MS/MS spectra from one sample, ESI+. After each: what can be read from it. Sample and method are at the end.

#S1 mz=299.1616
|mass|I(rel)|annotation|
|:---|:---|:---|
|281.191|2670||
|271.170|1700||
|267.139|2215||
|253.195|4782||
|239.180|1926||
|239.143|3840||
|225.163|2651||
|225.127|4077||
|211.148|2283||
|201.128|1723||
|199.073|9287|C6H16O5P+|
|197.132|2702||
|171.117|1795||
|145.101|1941|C11H13+|
|143.085|1873|C11H11+|
|143.010|6740|C2H8O5P+|
|125.000|2693|C2H6O4P+|
|101.096|9999|C6H13O+|
|98.984|5984|H4O4P+|
|83.085|8659|C6H11+|
|57.070|9984|C4H9+|
|55.054|3694|C4H7+|
[M+H]+ of C12H27O6P; best candidate, uncertain: Bis(2-butoxyethyl) hydrogen phosphate, CCCCOCCOP(=O)(O)OCCOCCCC. Class: Organic phosphoric acids and derivatives. Confidence 0.68. Elutes at 18.9 min.
Possible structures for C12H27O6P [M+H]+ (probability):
Bis(2-butoxyethyl) hydrogen phosphate, CCCCOCCOP(=O)(O)OCCOCCCC, p=68%
not listed, p=32%

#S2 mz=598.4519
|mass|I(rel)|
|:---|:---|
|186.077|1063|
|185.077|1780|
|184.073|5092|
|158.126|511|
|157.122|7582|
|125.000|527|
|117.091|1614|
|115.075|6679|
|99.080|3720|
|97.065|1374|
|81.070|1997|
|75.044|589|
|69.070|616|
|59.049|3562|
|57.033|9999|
Fragments with one fitting formula: 157.122 C9H17O2+, 117.091 C6H13O2+, 115.075 C6H11O2+, 99.080 C6H11O+, 97.065 C6H9O+, 81.070 C6H9+, 75.044 C3H7O2+, 69.070 C5H9+, 59.049 C3H7O+, 57.033 C3H5O+. Elutes at 18.5 min.

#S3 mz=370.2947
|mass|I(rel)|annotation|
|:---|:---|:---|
|361.007|3762||
|360.001|9999||
|338.217|2131||
|165.091|5569|C10H13O2+|
|146.117|1910|C7H16NO2+|
|144.864|2057||
|121.101|2818|C9H13+|
|121.064|9879|C8H9O+|
|86.096|3408|C5H12N+|
|71.085|3626|C5H11+|
The ion is C21H40NO4+. This scan alone may not settle the call. Confidence 0.96. Elutes at 19.6 min.

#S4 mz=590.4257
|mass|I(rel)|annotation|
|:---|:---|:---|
|291.232|4536|C19H31O2+|
|248.210|771||
|247.206|8056|C17H27O+|
|209.118|475||
|177.112|574||
|165.091|2734|C10H13O2+|
|163.112|859|C11H15O+|
|149.096|939|C10H13O+|
|147.080|2218|C10H11O+|
|135.081|637|C9H11O+|
|133.086|6186||
|121.065|4682|C8H9O+|
|119.086|405|C9H11+|
|107.070|927|C4H11O3+|
|93.070|465|C7H9+|
|89.060|9999||
|87.044|1102|C4H7O2+|
|85.101|2391|C6H13+|
|71.085|3044|C5H11+|
|57.070|500|C4H9+|
[M+NH4]+ of C31H56O9; a weak lead is CCCCCCCCCc1ccc(OCCOCCOCCOCCOCCOCCOCCOCCO)cc1 or something close to it. Class: Phenol ethers. Confidence 0.52. Elutes at 19.4 min.
Possible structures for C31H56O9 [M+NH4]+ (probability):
CCCCCCCCCc1ccc(OCCOCCOCCOCCOCCOCCOCCOCCO)cc1, p=30%
CCCCCCC(C)(C)c1ccc(OCCOCCOCCOCCOCCOCCOCCOCCO)cc1, p=20%
not listed, p=50%

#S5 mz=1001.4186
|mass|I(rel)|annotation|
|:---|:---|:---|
|557.220|439|C24H38NaO13+|
|553.226|648||
|539.227|1116||
|471.184|956|C20H32NaO11+|
|467.188|1780|C21H32NaO10+|
|453.173|2959|C20H30NaO10+|
|385.147|1570|C16H26NaO9+|
|381.152|3252|C17H26NaO8+|
|367.136|7773|C16H24NaO8+|
|299.110|1767|C12H20NaO7+|
|295.115|3337|C13H20NaO6+|
|281.099|9999|C12H18NaO6+|
|213.073|859|C8H14NaO5+|
|209.078|1198|C9H14NaO4+|
|195.063|3689|C8H12NaO4+|
Tentative composition C45H70NaO23+. Confidence 0.51. Elutes at 19.0 min.

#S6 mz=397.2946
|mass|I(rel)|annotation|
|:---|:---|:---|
|247.206|1561|C17H27O+|
|165.091|3276|C10H13O2+|
|147.081|1011|C10H11O+|
|139.075|421|C8H11O2+|
|133.086|1643||
|121.065|9999|C8H9O+|
|93.070|903|C7H9+|
|89.060|4123||
|85.101|2118|C6H13+|
|71.085|2783|C5H11+|
|57.070|603|C4H9+|
[M+H]+ of C23H40O5; a weak lead is nonoxynol 4, CCCCCCCCCc1ccc(OCCOCCOCCOCCO)cc1 or something close to it. Confidence 0.51. Elutes at 19.5 min.
Possible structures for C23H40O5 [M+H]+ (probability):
CCCCCCC(C)(C)c1ccc(OCCOCCOCCOCCO)cc1, p=17%
nonoxynol 4, CCCCCCCCCc1ccc(OCCOCCOCCOCCO)cc1, p=15%
not listed, p=68%

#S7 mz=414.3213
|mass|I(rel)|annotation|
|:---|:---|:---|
|291.232|617||
|271.154|2098|C14H23O5+|
|247.206|2037||
|209.117|1205|C12H17O3+|
|183.100|495||
|177.112|448||
|165.091|5571|C10H13O2+|
|147.080|768|C10H11O+|
|139.075|691|C8H11O2+|
|133.086|2700||
|121.065|9999|C8H9O+|
|107.070|520|C4H11O3+|
|93.069|686|C7H9+|
|89.060|4707||
|85.101|2331|C6H13+|
|71.085|3017|C5H11+|
|57.070|904|C4H9+|
[M+NH4]+ of C23H40O5; a weak lead is nonoxynol 4, CCCCCCCCCc1ccc(OCCOCCOCCOCCO)cc1 or something close to it. Confidence 0.51. Elutes at 19.5 min.
Possible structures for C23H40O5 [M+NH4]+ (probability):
CCCCCCC(C)(C)c1ccc(OCCOCCOCCOCCO)cc1, p=30%
nonoxynol 4, CCCCCCCCCc1ccc(OCCOCCOCCOCCO)cc1, p=15%
not listed, p=55%

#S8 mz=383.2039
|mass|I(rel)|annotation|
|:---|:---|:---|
|383.204|9999|C18H32NaO7+ (precursor)|
|328.145|534||
|327.142|3423|C14H24NaO7+ (loss of C4H8)|
|282.139|211||
|281.136|1471|C13H22NaO5+|
|271.079|218|C10H16NaO7+|
|268.124|235||
|267.121|1859|C12H20NaO5+|
|253.069|191|C10H14NaO6+|
|225.074|210|C9H14NaO5+|
|207.063|475|C9H12NaO4+|
Likely Tributyl citrate, CCCCOC(=O)CC(O)(CC(=O)OCCCC)C(=O)OCCCC (C18H32O7, [M+Na]+). Class: Carboxylic acids and derivatives. Confidence 0.87. Elutes at 19.2 min.
Possible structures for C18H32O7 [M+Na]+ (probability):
Tributyl citrate, CCCCOC(=O)CC(O)(CC(=O)OCCCC)C(=O)OCCCC, p=87%
tris(2-methylpropyl) 2-hydroxypropane-1,2,3-tricarboxylate, CC(C)COC(=O)CC(O)(CC(=O)OCC(C)C)C(=O)OCC(C)C, p=6%
not listed, p=7%

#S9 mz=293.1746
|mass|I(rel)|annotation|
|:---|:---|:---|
|233.154|628|C15H21O2+ (loss of C2H4O2)|
|219.138|9999|C14H19O2+ (loss of C3H6O2)|
|163.058|775||
C17H25O4+; most likely C17H24O4 as [M+H]+. No structure assigned. Confidence 0.88. Elutes at 19.0 min.

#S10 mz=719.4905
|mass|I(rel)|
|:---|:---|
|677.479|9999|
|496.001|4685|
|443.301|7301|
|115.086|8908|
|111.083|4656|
Tentative composition C36H72NaO12+. Another ion of the same compound would help confirm this. Elutes at 19.6 min.

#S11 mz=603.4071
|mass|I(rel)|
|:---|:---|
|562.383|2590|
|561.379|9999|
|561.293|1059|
The ion is C30H60NaO10+. Another ion of the same compound would help confirm this. Elutes at 18.6 min.

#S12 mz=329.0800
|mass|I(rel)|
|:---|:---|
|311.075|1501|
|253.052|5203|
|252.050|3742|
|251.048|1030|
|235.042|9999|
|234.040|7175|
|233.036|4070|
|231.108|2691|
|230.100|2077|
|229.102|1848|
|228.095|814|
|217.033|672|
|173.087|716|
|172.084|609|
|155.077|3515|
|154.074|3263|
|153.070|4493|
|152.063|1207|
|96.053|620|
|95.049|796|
Fragments with one fitting formula: 95.049 C6H7O+. Candidate ion formulas, none certain: C13H17N2O6S+ (50% of fragment height). Elutes at 18.5 min.

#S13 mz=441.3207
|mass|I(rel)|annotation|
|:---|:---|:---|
|291.232|776|C19H31O2+|
|247.206|1395|C17H27O+|
|209.117|530|C12H17O3+|
|165.091|2824|C10H13O2+|
|163.112|1437|C11H15O+|
|149.096|2250|C10H13O+|
|147.081|2137|C10H11O+|
|139.074|485|C8H11O2+|
|135.080|2248|C9H11O+|
|133.086|2489||
|121.065|9999|C8H9O+|
|119.050|506|C8H7O+|
|109.101|533|C8H13+|
|107.086|503|C8H11+|
|107.070|519|C4H11O3+|
|95.085|499|C7H11+|
|93.070|1291|C7H9+|
|89.060|6474||
|85.101|1495|C6H13+|
|81.069|479|C6H9+|
|71.085|2120|C5H11+|
|57.069|484|C4H9+|
[M+H]+ of C25H44O6; a weak lead is CCCCCCCCCc1ccc(OCCOCCOCCOCCOCCO)cc1 or something close to it. Confidence 0.52. Elutes at 19.6 min.
Possible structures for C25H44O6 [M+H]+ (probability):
CCCCCCCCCc1ccc(OCCOCCOCCOCCOCCO)cc1, p=28%
CCCCCCC(C)(C)c1ccc(OCCOCCOCCOCCOCCO)cc1, p=14%
not listed, p=58%

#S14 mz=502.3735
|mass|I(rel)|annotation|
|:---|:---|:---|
|420.159|536||
|291.232|3794||
|247.205|3757|C17H27O+|
|236.148|949||
|209.117|1006|C12H17O3+|
|177.112|646||
|165.091|4936|C10H13O2+|
|163.112|2763|C11H15O+|
|161.096|682|C11H13O+|
|149.096|3542|C10H13O+|
|147.080|3076|C10H11O+|
|139.076|550|C8H11O2+|
|135.080|2573|C9H11O+|
|133.086|6176||
|121.065|9521|C8H9O+|
|119.050|518|C8H7O+|
|107.070|661|C4H11O3+|
|93.070|812|C7H9+|
|89.059|9999||
|87.044|819|C4H7O2+|
|85.101|1587|C6H13+|
|71.085|2644|C5H11+|
[M+NH4]+ of C27H48O7; a weak lead is CCCCCCCCCc1ccc(OCCOCCOCCOCCOCCOCCO)cc1 or something close to it. Confidence 0.51. Elutes at 19.5 min.
Possible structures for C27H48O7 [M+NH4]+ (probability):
CCCCCCC(C)(C)c1ccc(OCCOCCOCCOCCOCCOCCO)cc1, p=21%
CCCCCCCCCc1ccc(OCCOCCOCCOCCOCCOCCO)cc1, p=14%
not listed, p=65%

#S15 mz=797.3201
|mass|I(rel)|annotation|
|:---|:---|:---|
|625.246|464|C28H42NaO14+|
|539.210|1691|C24H36NaO12+|
|453.173|4462|C20H30NaO10+|
|368.140|482||
|367.136|8402|C16H24NaO8+|
|282.102|468||
|281.099|9999|C12H18NaO6+|
|195.063|2800|C8H12NaO4+|
C36H54NaO18+; most likely C36H54O18 as [M+Na]+. No structure assigned. Class: Carboxylic acids and derivatives. Confidence 0.90. Elutes at 19.0 min.
Possible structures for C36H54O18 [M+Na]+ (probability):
CC1CC(=O)OC(C)CC(=O)OC(C)CC(=O)OC(C)CC(=O)OC(C)CC(=O)OC(C)CC(=O)OC(C)CC(=O)OC(C)CC(=O)OC(C)CC(=O)O1 (in silico), p=18%
not listed, p=82%

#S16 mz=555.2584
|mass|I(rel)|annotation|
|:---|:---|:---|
|401.123|1305|C21H21O8+|
|383.113|1075|C21H19O7+|
|254.111|406||
|253.107|3557|C13H17O5+|
|235.097|1412|C13H15O4+|
|218.089|711||
|217.086|5688|C13H13O3+|
|199.076|1223|C13H11O2+|
|167.034|759|C8H7O4+|
|150.027|745||
|149.023|9999|C8H5O3+|
|69.070|1637|C5H9+|
Tentative composition C31H39O9+. Another ion of the same compound would help confirm this. Confidence 0.58. Elutes at 18.8 min.

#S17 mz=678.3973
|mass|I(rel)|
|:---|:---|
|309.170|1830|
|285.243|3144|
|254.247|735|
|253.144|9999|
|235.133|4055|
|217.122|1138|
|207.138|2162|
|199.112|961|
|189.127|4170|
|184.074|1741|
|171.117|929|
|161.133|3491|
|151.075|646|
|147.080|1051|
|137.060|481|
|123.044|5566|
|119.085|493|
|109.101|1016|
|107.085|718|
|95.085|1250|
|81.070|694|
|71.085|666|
Candidate ion formulas, none certain: C33H61NO11P+ (100% of fragment height). Under C33H61NO11P+: assigned ions: 309.170 C17H25O5+, 285.243 C17H33O3+, 254.247 C16H32NO+, 253.144 C14H21O4+, 235.133 C14H19O3+, 217.122 C14H17O2+, 207.138 C13H19O2+, 199.112 C14H15O+, 189.127 C13H17O+, 184.074 C5H15NO4P+, 171.117 C13H15+, 161.133 C12H17+, 151.075 C9H11O2+, 147.080 C10H11O+, 137.060 C8H9O2+, 123.044 C7H7O2+, 119.085 C9H11+, 109.101 C8H13+, 107.085 C8H11+, 95.085 C7H11+, 81.070 C6H9+, 71.085 C5H11+. Elutes at 18.6 min.

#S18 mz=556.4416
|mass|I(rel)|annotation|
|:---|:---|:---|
|177.113|1216|C8H17O4+|
|173.153|959|C10H21O2+|
|144.066|456||
|133.086|8525|C6H13O3+|
|130.087|410||
|117.091|1160|C6H13O2+|
|117.055|1324|C5H9O3+|
|115.112|800|C7H15O+|
|107.070|1231|C4H11O3+|
|97.102|421|C7H13+|
|89.060|9999|C4H9O2+|
|87.044|603|C4H7O2+|
|85.101|574|C6H13+|
|59.049|4272|C3H7O+|
|57.070|682|C4H9+|
C28H62NO9+; most likely C28H58O9 as [M+NH4]+. No structure assigned. Class: Organooxygen compounds. Confidence 0.90. Elutes at 19.1 min.
Possible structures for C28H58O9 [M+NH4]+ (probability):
Octaethylene glycol monododecyl ether, CCCCCCCCCCCCOCCOCCOCCOCCOCCOCCOCCOCCO, p=49%
not listed, p=51%

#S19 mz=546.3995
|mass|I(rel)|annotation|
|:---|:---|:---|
|292.235|644||
|291.232|4206|C19H31O2+|
|248.209|1110||
|247.206|7260|C17H27O+|
|209.117|562|C12H17O3+|
|177.112|699||
|165.091|3227|C10H13O2+|
|149.096|840|C10H13O+|
|147.081|1798|C10H11O+|
|135.080|403|C9H11O+|
|133.086|6049||
|130.086|416||
|121.065|5551|C8H9O+|
|110.060|1127||
|107.070|664|C4H11O3+|
|104.107|948||
|93.070|505|C7H9+|
|89.060|9999||
|87.044|925|C4H7O2+|
|85.101|2076|C6H13+|
|71.085|3117|C5H11+|
|57.070|804|C4H9+|
[M+NH4]+ of C29H52O8; a weak lead is CCCCCCCCCc1ccc(OCCOCCOCCOCCOCCOCCOCCO)cc1 or something close to it. Class: Benzene and substituted derivatives. Confidence 0.52. Elutes at 19.4 min.
Possible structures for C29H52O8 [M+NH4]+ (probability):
CCCCCCCCCc1ccc(OCCOCCOCCOCCOCCOCCOCCO)cc1, p=21%
CCCCCCC(C)(C)c1ccc(OCCOCCOCCOCCOCCOCCOCCO)cc1, p=18%
not listed, p=61%

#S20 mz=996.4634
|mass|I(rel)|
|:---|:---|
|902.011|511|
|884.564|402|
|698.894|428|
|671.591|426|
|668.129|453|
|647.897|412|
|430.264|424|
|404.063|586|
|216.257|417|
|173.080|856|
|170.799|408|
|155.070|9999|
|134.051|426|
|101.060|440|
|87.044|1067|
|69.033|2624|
Fragments with one fitting formula: 155.070 C8H11O3+, 87.044 C4H7O2+, 69.033 C4H5O+. Elutes at 19.0 min.

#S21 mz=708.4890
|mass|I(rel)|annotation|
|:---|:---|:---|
|277.216|5263|C18H29O2+|
|259.205|643|C18H27O+|
|233.190|8344|C16H25O+|
|184.073|1269|C9H12O4+•|
|177.126|627||
|177.112|729|C8H17O4+|
|165.091|2173|C10H13O2+|
|149.096|1059|C10H13O+|
|147.080|2820|C10H11O+|
|135.080|784|C9H11O+|
|133.086|6786|C6H13O3+|
|131.070|480|C6H11O3+|
|121.065|3200|C8H9O+|
|91.054|586|C7H7+|
|89.060|9999|C4H9O2+|
|87.044|2118|C4H7O2+|
|57.070|1752|C4H9+|
[M+NH4]+ of C36H66O12; best candidate, uncertain: Octoxynol-11, CC(C)(C)CC(C)(C)c1ccc(OCCOCCOCCOCCOCCOCCOCCOCCOCCOCCOCCO)cc1. Confidence 0.55. Elutes at 18.7 min.
Possible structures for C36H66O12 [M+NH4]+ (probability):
Octoxynol-11, CC(C)(C)CC(C)(C)c1ccc(OCCOCCOCCOCCOCCOCCOCCOCCOCCOCCOCCO)cc1, p=55%
CCCCCCCCc1ccc(OCCOCCOCCOCCOCCOCCOCCOCCOCCOCCOCCO)cc1, p=8%
not listed, p=37%

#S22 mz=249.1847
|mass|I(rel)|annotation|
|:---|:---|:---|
|249.185|9999|C16H25O2+ (precursor)|
|193.122|8681|C12H17O2+ (*c1cc(C(C)=O)cc(C(C)(C)C)c1O)|
|137.060|715|C8H9O2+|
Likely 3',5'-Bis(tert-butyl)-4'-hydroxyacetophenone, CC(=O)c1cc(C(C)(C)C)c(O)c(C(C)(C)C)c1 (C16H24O2, [M+H]+). Confidence 0.85. Elutes at 18.6 min.
Possible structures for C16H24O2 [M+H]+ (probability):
3',5'-Bis(tert-butyl)-4'-hydroxyacetophenone, CC(=O)c1cc(C(C)(C)C)c(O)c(C(C)(C)C)c1, p=85%
1-(3,5-dibutyl-4-hydroxyphenyl)ethanone, CCCCc1cc(C(C)=O)cc(CCCC)c1O, p=4%
not listed, p=11%

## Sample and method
Source given for the study: environmental samples
Acquired on: Q Exactive
Preparation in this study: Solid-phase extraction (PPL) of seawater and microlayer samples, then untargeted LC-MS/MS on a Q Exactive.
Extract: solid-phase extraction (PPL)
Setting: seaspray mesocosm
Material: total organic matter
Study: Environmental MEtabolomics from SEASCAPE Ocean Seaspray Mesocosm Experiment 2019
